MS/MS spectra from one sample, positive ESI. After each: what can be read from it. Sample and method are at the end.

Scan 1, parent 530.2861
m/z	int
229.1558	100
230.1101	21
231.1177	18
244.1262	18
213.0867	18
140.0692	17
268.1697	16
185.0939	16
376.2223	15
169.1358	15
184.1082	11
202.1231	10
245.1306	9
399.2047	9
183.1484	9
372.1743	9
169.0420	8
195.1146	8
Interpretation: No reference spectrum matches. Tentative formulas, best first: C26H45NO8P+ (91% of fragment height). Retention time: 3.8 min.

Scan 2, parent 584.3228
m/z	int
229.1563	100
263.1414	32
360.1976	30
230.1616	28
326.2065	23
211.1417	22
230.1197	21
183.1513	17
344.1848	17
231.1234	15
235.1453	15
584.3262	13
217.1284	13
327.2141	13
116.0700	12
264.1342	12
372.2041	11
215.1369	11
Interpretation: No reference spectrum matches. Formula: undetermined. Small ions: 116.0700 C5H10NO2+. Retention time: 3.9 min.

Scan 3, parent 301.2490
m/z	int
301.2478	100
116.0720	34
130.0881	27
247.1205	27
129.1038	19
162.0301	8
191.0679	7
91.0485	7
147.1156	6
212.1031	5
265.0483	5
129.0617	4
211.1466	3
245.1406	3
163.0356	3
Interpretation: Ion formula C16H33N2O3+; adduct and structure open. A better scan would help confirm this. Retention time: 3.9 min.

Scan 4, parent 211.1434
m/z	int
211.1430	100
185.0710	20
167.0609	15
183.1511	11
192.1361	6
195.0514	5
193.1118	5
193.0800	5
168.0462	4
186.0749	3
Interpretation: Best ion formula, uncertain: C11H19N2O2+. A better scan would help confirm this. Retention time: 3.9 min.

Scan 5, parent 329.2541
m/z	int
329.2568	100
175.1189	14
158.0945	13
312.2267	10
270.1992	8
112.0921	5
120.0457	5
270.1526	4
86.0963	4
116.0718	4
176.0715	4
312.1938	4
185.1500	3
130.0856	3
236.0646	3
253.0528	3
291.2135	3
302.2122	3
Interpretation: Best ion formula, uncertain: C16H33N4O3+. Estimated probability 0.65. Retention time: 3.9 min.
Ranked candidates for C16H32N4O3 [M+H]+: C10:0 N-Acyl Arginine, CCCCCCCCCC(=O)NC(CCCNC(=N)N)C(=O)O (in silico) (0.11); other (0.89)
Fragment ions: 329.2568 precursor; 312.2267 C16H30N3O3+ (NH3 lost); 176.0715 C10H10NO2+; 175.1189 C6H15N4O2+; 158.0945 C11H12N+; 130.0856 C6H12NO2+; 120.0457 C7H6NO+; 116.0718 C5H10NO2+; 86.0963 C5H12N+

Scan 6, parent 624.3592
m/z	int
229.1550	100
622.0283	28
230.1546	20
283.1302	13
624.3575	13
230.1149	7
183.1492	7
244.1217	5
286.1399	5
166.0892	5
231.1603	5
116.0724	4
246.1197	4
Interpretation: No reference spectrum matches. Formula: undetermined. Retention time: 4.0 min.

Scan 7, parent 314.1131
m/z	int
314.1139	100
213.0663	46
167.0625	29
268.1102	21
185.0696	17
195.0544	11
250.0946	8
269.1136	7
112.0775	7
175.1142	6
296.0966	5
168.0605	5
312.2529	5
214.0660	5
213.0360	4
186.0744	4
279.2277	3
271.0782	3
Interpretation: Tentatively CC(O)C(NC(=O)c1cc2c(cn1)[nH]c1ccccc12)C(=O)O (C16H15N3O4, [M+H]+). Estimated probability 0.56. Retention time: 4.0 min.
Ranked candidates for C16H15N3O4 [M+H]+: CC(O)C(NC(=O)c1cc2c(cn1)[nH]c1ccccc12)C(=O)O (0.56); CC(O)C(NC(=O)c1nccc2c1[nH]c1ccccc12)C(=O)O (in silico) (0.04); other (0.40)
Fragment ions: 314.1139 precursor; 268.1102 C15H14N3O2+ (CH2O2 lost); 213.0663 C12H9N2O2+; 195.0544 C12H7N2O+; 185.0696 C11H9N2O+

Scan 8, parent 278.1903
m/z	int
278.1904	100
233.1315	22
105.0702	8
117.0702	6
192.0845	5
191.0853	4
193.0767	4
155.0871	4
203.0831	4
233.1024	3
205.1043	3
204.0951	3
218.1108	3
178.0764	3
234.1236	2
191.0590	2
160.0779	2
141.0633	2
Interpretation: Ion formula C20H24N+; adduct and structure open. A better scan would help confirm this. Estimated probability 0.96. Retention time: 4.1 min.
Fragment ions: 278.1904 precursor; 233.1315 C18H17+ (C2H7N lost); 191.0853 C15H11+ (C5H13N lost); 155.0871 C12H11+; 117.0702 C9H9+; 105.0702 C8H9+

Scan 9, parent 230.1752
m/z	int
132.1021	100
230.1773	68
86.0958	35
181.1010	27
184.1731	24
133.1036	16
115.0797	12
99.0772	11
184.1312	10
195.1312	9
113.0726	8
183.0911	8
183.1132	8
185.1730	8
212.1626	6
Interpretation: C12H24NO3+; most likely C12H23NO3 as [M+H]+. No structure assigned. A better scan would help confirm this. Estimated probability 0.92. Retention time: 4.2 min.
Fragment ions: 230.1773 precursor; 212.1626 C12H22NO2+ (H2O lost); 184.1312 C10H18NO2+ (C2H6O lost); 132.1021 C6H14NO2+ (C6H10O lost); 86.0958 C5H12N+

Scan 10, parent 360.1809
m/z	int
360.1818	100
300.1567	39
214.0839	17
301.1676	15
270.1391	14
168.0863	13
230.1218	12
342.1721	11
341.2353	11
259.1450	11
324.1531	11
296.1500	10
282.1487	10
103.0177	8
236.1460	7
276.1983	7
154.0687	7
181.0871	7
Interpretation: C20H26NO5+; most likely C20H25NO5 as [M+H]+. No structure assigned. A better scan would help confirm this. Estimated probability 0.74. Retention time: 4.2 min.
Fragment ions: 360.1818 precursor; 342.1721 C20H24NO4+ (H2O lost); 300.1567 C18H22NO3+ (C2H4O2 lost); 296.1500 C15H22NO5+ (C5H4 lost); 282.1487 C18H20NO2+ (C2H6O3 lost); 276.1983 C17H26NO2+ (C3O3 lost); 181.0871 C10H13O3+; 168.0863 C5H14NO5+

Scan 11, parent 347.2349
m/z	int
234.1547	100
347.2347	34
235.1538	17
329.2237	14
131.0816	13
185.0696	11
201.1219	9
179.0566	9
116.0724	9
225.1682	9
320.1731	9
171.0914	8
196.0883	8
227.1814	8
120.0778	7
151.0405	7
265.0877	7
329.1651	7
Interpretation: Best ion formula, uncertain: C20H31N2O3+. A better scan would help confirm this. Much of the strong signal is not assigned to this ion. Retention time: 4.2 min.

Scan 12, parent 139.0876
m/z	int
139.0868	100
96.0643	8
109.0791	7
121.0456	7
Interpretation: Ion formula C7H11N2O+; adduct and structure open. A better scan would help confirm this. Retention time: 4.2 min.

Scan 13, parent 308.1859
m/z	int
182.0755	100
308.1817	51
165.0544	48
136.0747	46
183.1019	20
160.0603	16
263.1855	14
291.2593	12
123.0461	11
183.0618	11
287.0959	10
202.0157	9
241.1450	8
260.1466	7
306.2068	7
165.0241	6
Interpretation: Ion formula C17H26NO4+; adduct and structure open. Estimated probability 0.92. Retention time: 4.3 min.
Fragment ions: 308.1817 precursor; 241.1450 C13H21O4+ (C4H5N lost); 183.1019 C10H15O3+; 165.0544 C9H9O3+; 160.0603 C6H10NO4+; 136.0747 C8H10NO+

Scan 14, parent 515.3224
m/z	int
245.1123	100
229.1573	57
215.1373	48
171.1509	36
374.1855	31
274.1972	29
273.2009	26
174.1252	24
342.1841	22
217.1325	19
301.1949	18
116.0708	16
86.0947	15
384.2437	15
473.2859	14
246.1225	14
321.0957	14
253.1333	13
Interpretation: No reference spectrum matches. Formula: undetermined. Small ions: 171.1509 C9H19N2O+, 116.0708 C5H10NO2+, 86.0947 C5H12N+. Retention time: 4.3 min.

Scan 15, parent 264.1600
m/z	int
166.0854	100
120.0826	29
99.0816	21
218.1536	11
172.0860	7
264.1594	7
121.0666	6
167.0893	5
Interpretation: C15H22NO3+; most likely C15H21NO3 as [M+H]+. No structure assigned. A better scan would help confirm this. Estimated probability 0.89. Retention time: 4.3 min.
Ranked candidates for C15H21NO3 [M+H]+: Phe-C6:0, CCCCCC(=O)NC(Cc1ccccc1)C(=O)O (0.42); 2-(4-methylpentanoylamino)-3-phenylpropanoic acid, CC(C)CCC(=O)NC(Cc1ccccc1)C(=O)O (0.19); other (0.39)
Fragment ions: 264.1594 precursor; 218.1536 C14H20NO+ (CH2O2 lost); 166.0854 C9H12NO2+ (C6H10O lost); 99.0816 C6H11O+

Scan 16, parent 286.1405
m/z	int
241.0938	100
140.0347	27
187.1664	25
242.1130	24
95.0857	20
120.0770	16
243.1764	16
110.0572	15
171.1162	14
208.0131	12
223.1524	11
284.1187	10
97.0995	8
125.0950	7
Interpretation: Likely HC Blue 2, O=[N+]([O-])c1cc(N(CCO)CCO)ccc1NCCO (C12H19N3O5, [M+H]+). A better scan would help confirm this. Estimated probability 0.75. Retention time: 4.3 min.
Ranked candidates for C12H19N3O5 [M+H]+: HC Blue 2, O=[N+]([O-])c1cc(N(CCO)CCO)ccc1NCCO (0.75); other (0.25)
Fragment ions: 242.1130 C10H16N3O4+ (C2H4O lost); 140.0347 C6H6NO3+; 125.0950 C8H13O+; 120.0770 C3H10N3O2+; 97.0995 C7H13+; 95.0857 C7H11+

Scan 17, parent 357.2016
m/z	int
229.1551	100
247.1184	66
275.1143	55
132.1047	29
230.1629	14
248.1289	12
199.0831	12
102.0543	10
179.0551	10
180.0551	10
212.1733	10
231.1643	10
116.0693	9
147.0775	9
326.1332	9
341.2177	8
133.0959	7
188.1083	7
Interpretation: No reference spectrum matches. Formula: undetermined. Small ions: 116.0693 C5H10NO2+, 102.0543 C4H8NO2+. Retention time: 4.3 min.

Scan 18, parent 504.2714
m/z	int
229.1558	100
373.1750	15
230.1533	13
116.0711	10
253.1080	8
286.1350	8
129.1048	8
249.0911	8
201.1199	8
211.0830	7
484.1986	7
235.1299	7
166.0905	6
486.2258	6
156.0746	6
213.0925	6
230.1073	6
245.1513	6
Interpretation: Best ion formula, uncertain: C26H38N3O7+. A better scan would help confirm this. Estimated probability 0.77. Retention time: 4.3 min.
Ranked candidates for C26H37N3O7 [M+H]+: CCC(C)C(NC(=O)C1CCCN1C(=O)C(NC(=O)c1ccccc1OC(C)=O)C(C)CC)C(=O)O (0.15); other (0.85)
Fragment ions: 253.1080 C13H17O5+; 249.0911 C17H13O2+; 230.1533 C15H20NO+; 213.0925 C14H13O2+; 156.0746 C6H10N3O2+; 116.0711 C5H10NO2+

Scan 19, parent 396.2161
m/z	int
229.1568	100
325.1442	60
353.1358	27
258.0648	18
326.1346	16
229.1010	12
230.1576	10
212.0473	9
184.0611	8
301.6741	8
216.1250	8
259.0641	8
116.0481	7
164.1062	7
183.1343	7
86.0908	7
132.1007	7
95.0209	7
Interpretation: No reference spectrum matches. Tentative formulas, best first: C24H30NO4+ (60% of fragment height). Top candidate: [M+H]+ of C24H29NO4. Under C24H30NO4+: fragments: 326.1346 C19H20NO4+, 325.1442 C20H21O4+, 229.1568 C16H21O+, 216.1250 C10H18NO4+, 184.0611 C8H10NO4+, 164.1062 C10H14NO+, 132.1007 C6H14NO2+, 116.0481 C8H6N+. Retention time: 4.4 min.

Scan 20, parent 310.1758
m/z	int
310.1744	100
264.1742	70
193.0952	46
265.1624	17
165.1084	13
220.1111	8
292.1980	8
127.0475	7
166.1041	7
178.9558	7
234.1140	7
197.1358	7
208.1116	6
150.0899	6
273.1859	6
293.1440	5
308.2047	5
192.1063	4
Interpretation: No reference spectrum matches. Tentative formulas, best first: C13H29NO5P+ (46% of fragment height). Retention time: 4.4 min.

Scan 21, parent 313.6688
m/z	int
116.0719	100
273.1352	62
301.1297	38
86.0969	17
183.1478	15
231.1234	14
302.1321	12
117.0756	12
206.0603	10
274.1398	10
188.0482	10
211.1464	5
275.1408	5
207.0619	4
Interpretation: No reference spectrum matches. Formula: undetermined. Small ions: 86.0969 C5H12N+. Often a marker: 86.0969 (leucine or isoleucine immonium); isomers are possible. Retention time: 4.4 min.

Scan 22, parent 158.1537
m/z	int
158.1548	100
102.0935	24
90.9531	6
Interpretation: Ion formula C9H20NO+; adduct and structure open. A better scan would help confirm this. Retention time: 4.4 min.

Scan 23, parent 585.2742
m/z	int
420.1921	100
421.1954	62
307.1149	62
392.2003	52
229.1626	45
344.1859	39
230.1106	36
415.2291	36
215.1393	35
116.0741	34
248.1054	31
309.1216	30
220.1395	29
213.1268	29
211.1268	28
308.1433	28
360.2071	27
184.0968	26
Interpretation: [M+H]+ of C30H40N4O6S; a weak lead is CSCCC(NC=O)C(=O)NC(CC(C)C)C(=O)NC(Cc1ccccc1)C(=O)NC(Cc1ccccc1)C(=O)O or something close to it. A better scan would help confirm this. Estimated probability 0.65. Retention time: 4.4 min.
Ranked candidates for C30H40N4O6S [M+H]+: CSCCC(NC=O)C(=O)NC(CC(C)C)C(=O)NC(Cc1ccccc1)C(=O)NC(Cc1ccccc1)C(=O)O (0.65); other (0.35)
Fragment ions: 230.1106 C9H16N3O4+; 229.1626 C13H25OS+; 215.1393 C10H19N2O3+; 213.1268 C15H17O+; 184.0968 C9H14NO3+

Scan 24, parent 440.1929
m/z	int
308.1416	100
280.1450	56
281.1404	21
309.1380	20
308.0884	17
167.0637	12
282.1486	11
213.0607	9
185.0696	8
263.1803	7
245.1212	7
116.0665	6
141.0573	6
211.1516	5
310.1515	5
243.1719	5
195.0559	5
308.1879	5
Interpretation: C22H26N5O5+; most likely C22H25N5O5 as [M+H]+. No structure assigned. A better scan would help confirm this. Estimated probability 0.74. Retention time: 4.4 min.
Ranked candidates for C22H25N5O5 [M+H]+: CC(C)CC(NC(=O)c1cc2c(cn1)[nH]c1ccccc12)C(=O)NC(CC(N)=O)C(=O)O (in silico) (0.13); other (0.87)
Fragment ions: 308.1416 C18H18N3O2+; 308.0884 C18H14NO4+; 280.1450 C17H18N3O+; 245.1212 C9H17N4O4+; 213.0607 C7H9N4O4+; 195.0559 C12H7N2O+; 185.0696 C11H9N2O+

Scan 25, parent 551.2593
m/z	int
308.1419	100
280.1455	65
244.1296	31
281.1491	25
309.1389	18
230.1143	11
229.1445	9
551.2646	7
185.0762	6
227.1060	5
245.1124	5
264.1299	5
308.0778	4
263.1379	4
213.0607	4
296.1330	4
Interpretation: C28H35N6O6+; most likely C28H34N6O6 as [M+H]+. No structure assigned. Likely class: Carboxylic acids and derivatives. Estimated probability 0.88. Retention time: 4.5 min.
Fragment ions: 551.2646 precursor; 309.1389 C22H17N2+; 308.0778 C15H10N5O3+; 296.1330 C12H18N5O4+; 280.1455 C17H18N3O+; 264.1299 C8H18N5O5+; 263.1379 C14H19N2O3+; 244.1296 C10H18N3O4+; 230.1143 C9H16N3O4+; 213.0607 C7H9N4O4+

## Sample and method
Sample origin: Staphylococcus epidermidis
Instrument: maXis
Study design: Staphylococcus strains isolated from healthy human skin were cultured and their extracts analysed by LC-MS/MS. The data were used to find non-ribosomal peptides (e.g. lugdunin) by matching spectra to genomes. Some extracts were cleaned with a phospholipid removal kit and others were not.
Extract: methanol
Setting: healthy human skin isolate
Medium: Tryptic Soy Broth
Material: bacterial culture supernatant extract
Title: Staphylococcus healthy skin isolates
